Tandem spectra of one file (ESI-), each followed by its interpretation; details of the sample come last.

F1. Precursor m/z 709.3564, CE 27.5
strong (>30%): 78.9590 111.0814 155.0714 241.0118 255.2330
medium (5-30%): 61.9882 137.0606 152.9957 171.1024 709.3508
No confident match or formula.

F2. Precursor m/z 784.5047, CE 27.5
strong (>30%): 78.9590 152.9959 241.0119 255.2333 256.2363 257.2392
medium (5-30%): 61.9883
Ion formula probably C42H73NO10P-. Likely class: Glycerophospholipids. What was isolated is the M+2 isotope of that ion.

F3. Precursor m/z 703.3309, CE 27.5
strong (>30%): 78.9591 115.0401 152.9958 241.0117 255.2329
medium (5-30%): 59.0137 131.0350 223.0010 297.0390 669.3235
Tentative formulas, best first: C30H56O16P- (84% of fragment height). Under C30H56O16P-: assigned ions: 241.0117 C6H10O8P-, 223.0010 C6H8O7P-, 131.0350 C5H7O4-, 115.0401 C5H7O3-, 78.9591 O3P-, 59.0137 C2H3O2-.

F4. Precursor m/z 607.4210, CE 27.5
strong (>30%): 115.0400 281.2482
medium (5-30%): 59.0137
Ion formula probably C35H59O8-.
Peak formulas, by exact mass: 281.2482 C18H33O2-; 115.0400 C5H7O3-; 59.0137 C2H3O2-

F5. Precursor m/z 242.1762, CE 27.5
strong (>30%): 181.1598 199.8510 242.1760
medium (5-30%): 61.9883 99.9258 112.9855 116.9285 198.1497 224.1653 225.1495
Ion formula probably C13H24NO3-.

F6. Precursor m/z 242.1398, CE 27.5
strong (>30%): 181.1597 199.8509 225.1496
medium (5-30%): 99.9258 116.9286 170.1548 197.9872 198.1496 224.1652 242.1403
Mass differences fit CO2 to 198.1496.

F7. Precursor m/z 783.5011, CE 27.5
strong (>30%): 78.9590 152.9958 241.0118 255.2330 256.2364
[M-H]- of PS 36:4, C42H74NO10P. What was isolated is the M+1 isotope of that ion.

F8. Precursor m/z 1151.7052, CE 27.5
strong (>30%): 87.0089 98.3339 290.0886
Ion formula probably C57H103N2O21-.
Candidates for C57H104N2O21 [M-H]-, with the chance of each: GM3 d18:1/16:0, CCCCCCCCCCCCCC=CC(O)C(COC1OC(CO)C(OC2OC(CO)C(O)C(OC3(C(=O)O)CC(O)C(NC(C)=O)C(C(O)C(O)CO)O3)C2O)C(O)C1O)NC(=O)CCCCCCCCCCCCCCC (0.33); GM3 d20:1/14:0, CCCCCCCCCCCCCCCC=CC(O)C(COC1OC(CO)C(OC2OC(CO)C(O)C(OC3(C(=O)O)CC(O)C(NC(C)=O)C(C(O)C(O)CO)O3)C2O)C(O)C1O)NC(=O)CCCCCCCCCCCCC (0.14); none of these (0.53)
Peak formulas, by exact mass: 290.0886 C11H16NO8-; 87.0089 C3H3O3-

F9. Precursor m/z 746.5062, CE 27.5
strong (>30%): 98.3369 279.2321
The ion is C40H74O10P-. What was isolated is the M+1 isotope of that ion.

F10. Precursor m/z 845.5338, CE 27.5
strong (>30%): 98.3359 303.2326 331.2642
C48H78O10P-; most likely C48H79O10P as [M-H]-. No structure assigned.
Peak formulas, by exact mass: 331.2642 C22H35O2-; 303.2326 C20H31O2-

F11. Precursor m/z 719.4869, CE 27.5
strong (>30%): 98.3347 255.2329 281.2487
Ion formula probably C38H72O10P-.
Peak formulas, by exact mass: 281.2487 C18H33O2-

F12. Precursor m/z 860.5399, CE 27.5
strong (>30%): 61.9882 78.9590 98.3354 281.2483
Ion formula probably C45H80O13P-. What was isolated is the M+1 isotope of that ion.

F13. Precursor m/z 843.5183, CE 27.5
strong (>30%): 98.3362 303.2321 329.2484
C48H76O10P-; most likely C48H77O10P as [M-H]-. No structure assigned.
Peak formulas, by exact mass: 329.2484 C22H33O2-; 303.2321 C20H31O2-

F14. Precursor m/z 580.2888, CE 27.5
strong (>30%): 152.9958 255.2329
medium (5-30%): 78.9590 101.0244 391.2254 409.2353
Likely the lipid PS 20:1;O (C26H48NO11P, [M-H]-).
Peak formulas, by exact mass: 409.2353 C19H38O7P-; 391.2254 C19H36O6P-; 101.0244 C4H5O3-; 78.9590 O3P-

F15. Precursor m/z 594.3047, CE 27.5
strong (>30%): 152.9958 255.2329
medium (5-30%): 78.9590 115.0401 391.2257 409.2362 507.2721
Likely the lipid PS 21:1;O (C27H50NO11P, [M-H]-).
Peak formulas, by exact mass: 507.2721 C24H44O9P-; 409.2362 C19H38O7P-; 391.2257 C19H36O6P-; 115.0401 C5H7O3-; 78.9590 O3P-

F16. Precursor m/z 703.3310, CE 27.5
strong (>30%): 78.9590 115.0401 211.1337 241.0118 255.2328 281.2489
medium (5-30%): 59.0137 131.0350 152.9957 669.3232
Tentative formulas, best first: C30H56O16P- (94% of fragment height). If right, neutral C30H57O16P, [M-H]-. Under C30H56O16P-: main product ions: 281.2489 C18H33O2-, 241.0118 C6H10O8P-, 211.1337 C12H19O3-, 131.0350 C5H7O4-, 115.0401 C5H7O3-, 78.9590 O3P-, 59.0137 C2H3O2-.

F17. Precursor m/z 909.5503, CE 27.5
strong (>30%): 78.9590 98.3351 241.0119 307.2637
Likely the lipid PI 40:6 (C49H83O13P, [M-H]-).
Peak formulas, by exact mass: 307.2637 C20H35O2-; 241.0119 C6H10O8P-; 78.9590 O3P-

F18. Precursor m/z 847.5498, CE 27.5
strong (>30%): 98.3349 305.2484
Ion formula probably C48H80O10P-. A better scan would help confirm this. Some main peaks are unassigned, so the spectrum may be mixed.

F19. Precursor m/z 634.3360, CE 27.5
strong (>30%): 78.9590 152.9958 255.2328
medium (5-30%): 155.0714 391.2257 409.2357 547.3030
C30H53NO11P-; most likely C30H54NO11P as [M-H]-. No structure assigned.
Peak formulas, by exact mass: 547.3030 C27H48O9P-; 409.2357 C19H38O7P-; 391.2257 C19H36O6P-; 155.0714 C8H11O3-; 78.9590 O3P-

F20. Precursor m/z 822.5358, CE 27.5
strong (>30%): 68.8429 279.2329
Ion formula probably C46H78O10P-.

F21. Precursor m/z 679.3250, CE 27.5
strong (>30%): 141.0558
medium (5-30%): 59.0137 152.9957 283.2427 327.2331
Tentative formulas, best first: C35H52O11P- (100% of fragment height). If right, neutral C35H53O11P, [M-H]-. Under C35H52O11P-: main product ions: 327.2331 C22H31O2-, 283.2427 C21H31-, 141.0558 C7H9O3-, 59.0137 C2H3O2-.

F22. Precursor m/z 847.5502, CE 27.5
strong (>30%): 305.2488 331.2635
Ion formula probably C48H80O10P-.
Peak formulas, by exact mass: 331.2635 C22H35O2-; 305.2488 C20H33O2-

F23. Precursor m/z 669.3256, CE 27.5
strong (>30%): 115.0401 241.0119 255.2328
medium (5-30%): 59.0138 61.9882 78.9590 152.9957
Likely the lipid PI 21:1;O (C30H55O14P, [M-H]-).
Peak formulas, by exact mass: 241.0119 C6H10O8P-; 115.0401 C5H7O3-; 78.9590 O3P-; 59.0138 C2H3O2-

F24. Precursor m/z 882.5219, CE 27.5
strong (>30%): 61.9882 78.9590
The ion is C47H78O13P-. What was isolated is the M+1 isotope of that ion.

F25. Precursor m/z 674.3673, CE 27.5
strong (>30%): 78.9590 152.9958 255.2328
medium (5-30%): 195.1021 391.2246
Tentative formulas, best first: C33H57NO11P- (100% of fragment height). If right, neutral C33H58NO11P, [M-H]-. Under C33H57NO11P-: fragments: 391.2246 C19H36O6P-, 195.1021 C11H15O3-, 78.9590 O3P-.

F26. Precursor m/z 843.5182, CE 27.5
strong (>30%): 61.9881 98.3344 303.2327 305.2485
The ion is C48H76O10P-.
Peak formulas, by exact mass: 305.2485 C20H33O2-; 303.2327 C20H31O2-

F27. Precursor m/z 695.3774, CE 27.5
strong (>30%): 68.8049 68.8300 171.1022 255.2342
Ion formula probably C33H60O13P-. A better scan would help confirm this. Some main peaks are unassigned, so the spectrum may be mixed.

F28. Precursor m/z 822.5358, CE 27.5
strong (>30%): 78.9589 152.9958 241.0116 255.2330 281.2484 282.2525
Ion formula probably C46H78O10P-.

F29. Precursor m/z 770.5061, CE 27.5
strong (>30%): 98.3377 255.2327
Ion formula probably C42H74O10P-.

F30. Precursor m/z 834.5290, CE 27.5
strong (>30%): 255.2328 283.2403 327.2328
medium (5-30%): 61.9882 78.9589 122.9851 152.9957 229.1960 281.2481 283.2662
Tentatively the lipid PS 40:6 (C46H78NO10P, [M-H]-).
Peak formulas, by exact mass: 327.2328 C22H31O2-; 281.2481 C18H33O2-; 229.1960 C17H25-; 122.9851 C2H4O4P-; 78.9589 O3P-

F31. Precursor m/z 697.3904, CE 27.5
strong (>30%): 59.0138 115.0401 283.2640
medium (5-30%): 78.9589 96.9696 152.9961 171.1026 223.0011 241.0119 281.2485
No confident match or formula.

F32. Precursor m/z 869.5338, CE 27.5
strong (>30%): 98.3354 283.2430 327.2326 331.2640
Ion formula probably C50H78O10P-.
Peak formulas, by exact mass: 331.2640 C22H35O2-; 327.2326 C22H31O2-; 283.2430 C21H31-

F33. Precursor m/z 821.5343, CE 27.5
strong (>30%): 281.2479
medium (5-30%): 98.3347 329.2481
Ion formula probably C46H78O10P-. Likely class: Glycerophospholipids.
Peak formulas, by exact mass: 329.2481 C22H33O2-; 281.2479 C18H33O2-

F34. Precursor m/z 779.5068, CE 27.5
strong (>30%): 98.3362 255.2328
Ion formula probably C40H76O12P-.
